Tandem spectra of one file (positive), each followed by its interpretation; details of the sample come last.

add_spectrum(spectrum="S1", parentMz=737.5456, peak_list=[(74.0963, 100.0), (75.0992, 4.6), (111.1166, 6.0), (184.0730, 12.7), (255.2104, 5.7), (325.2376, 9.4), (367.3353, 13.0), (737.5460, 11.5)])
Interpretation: Tentative composition C41H79NaO7P+. Another ion of the same compound would help confirm this. Much of the strong signal is not assigned to this ion. It comes off at 1197 s.

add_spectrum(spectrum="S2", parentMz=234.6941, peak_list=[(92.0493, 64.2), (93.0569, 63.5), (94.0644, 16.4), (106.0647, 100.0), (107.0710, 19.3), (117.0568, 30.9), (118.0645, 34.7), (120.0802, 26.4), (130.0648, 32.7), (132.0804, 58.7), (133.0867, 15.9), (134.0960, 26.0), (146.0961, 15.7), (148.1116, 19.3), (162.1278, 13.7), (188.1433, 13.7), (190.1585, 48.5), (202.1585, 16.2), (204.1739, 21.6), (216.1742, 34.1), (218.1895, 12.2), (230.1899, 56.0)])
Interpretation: No confident formula. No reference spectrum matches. It comes off at 1317 s.

add_spectrum(spectrum="S3", parentMz=256.2079, peak_list=[(92.0493, 79.0, "C6H6N+"), (93.0569, 72.4), (94.0638, 16.4, "C6H8N+"), (106.0650, 100.0, "C7H8N+"), (107.0717, 16.3), (117.0571, 36.9), (118.0645, 42.4, "C8H8N+"), (120.0803, 25.8), (130.0646, 35.1), (132.0805, 65.6), (133.0872, 17.7), (134.0959, 27.7), (146.0965, 22.3), (148.1115, 22.5), (162.1271, 17.0), (174.1271, 16.9), (188.1434, 15.2), (190.1585, 40.3), (202.1585, 25.8), (204.1740, 17.1), (216.1745, 38.1), (230.1894, 71.5)])
Interpretation: Ion C18H26N+, likely [M+H]+ of C18H25N; structure open. (p = 0.72). It comes off at 1317 s.

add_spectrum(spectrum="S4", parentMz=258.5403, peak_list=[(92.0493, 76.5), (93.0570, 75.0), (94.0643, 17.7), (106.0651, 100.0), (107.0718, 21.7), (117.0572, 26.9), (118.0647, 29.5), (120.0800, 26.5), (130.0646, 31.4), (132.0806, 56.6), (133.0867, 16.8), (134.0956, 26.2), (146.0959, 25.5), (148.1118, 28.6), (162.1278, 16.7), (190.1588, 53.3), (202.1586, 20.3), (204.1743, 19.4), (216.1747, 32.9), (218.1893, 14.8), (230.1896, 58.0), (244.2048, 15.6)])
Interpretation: No confident formula. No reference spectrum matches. It comes off at 1312 s.

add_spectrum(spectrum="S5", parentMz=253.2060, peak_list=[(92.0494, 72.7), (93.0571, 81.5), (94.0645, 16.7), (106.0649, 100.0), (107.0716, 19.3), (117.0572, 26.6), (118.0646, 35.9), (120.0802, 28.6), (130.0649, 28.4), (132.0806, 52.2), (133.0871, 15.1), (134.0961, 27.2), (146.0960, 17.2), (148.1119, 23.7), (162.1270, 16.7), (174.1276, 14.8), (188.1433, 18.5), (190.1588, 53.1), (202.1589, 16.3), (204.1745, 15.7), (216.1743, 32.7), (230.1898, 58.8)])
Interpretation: No confident formula. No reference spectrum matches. It comes off at 1313 s.

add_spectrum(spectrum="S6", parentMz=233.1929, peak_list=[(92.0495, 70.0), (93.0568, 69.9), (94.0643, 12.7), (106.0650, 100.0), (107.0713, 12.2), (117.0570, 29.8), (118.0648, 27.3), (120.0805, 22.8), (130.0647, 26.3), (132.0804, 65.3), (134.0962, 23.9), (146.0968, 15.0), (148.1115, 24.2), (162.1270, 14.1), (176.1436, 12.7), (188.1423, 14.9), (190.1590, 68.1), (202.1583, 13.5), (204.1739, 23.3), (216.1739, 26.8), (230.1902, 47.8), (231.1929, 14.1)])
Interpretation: No confident formula. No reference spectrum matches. It comes off at 1313 s.

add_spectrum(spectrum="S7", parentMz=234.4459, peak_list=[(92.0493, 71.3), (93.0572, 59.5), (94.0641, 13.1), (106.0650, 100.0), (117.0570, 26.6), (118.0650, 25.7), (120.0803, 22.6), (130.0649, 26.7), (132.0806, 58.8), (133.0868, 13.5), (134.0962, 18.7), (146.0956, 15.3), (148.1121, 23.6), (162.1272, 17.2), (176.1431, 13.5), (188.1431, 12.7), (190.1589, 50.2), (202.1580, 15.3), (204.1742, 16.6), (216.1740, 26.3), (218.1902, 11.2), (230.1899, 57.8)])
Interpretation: No confident formula. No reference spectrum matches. It comes off at 1314 s.

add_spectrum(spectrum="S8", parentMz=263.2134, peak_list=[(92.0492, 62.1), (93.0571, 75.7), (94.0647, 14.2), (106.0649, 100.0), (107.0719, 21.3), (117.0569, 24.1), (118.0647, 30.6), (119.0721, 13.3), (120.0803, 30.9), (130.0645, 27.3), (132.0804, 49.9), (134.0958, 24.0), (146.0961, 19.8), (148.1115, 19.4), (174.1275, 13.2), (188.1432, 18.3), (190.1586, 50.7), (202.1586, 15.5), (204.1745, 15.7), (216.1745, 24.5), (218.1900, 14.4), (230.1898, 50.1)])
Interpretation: By mass alone: 118.0647 C8H8N+, 106.0649 C7H8N+, 94.0647 C6H8N+, 92.0492 C6H6N+. Tentative formulas, best first: C16H27N2O+, score 0.14. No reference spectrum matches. It comes off at 1312 s.

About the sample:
Species: Xestospongia (sponge)
Material: frozen sponge tissue
Method: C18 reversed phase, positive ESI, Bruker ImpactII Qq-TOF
Setting: Solomon Islands
Extract: dichloromethane-methanol (1:1)
Data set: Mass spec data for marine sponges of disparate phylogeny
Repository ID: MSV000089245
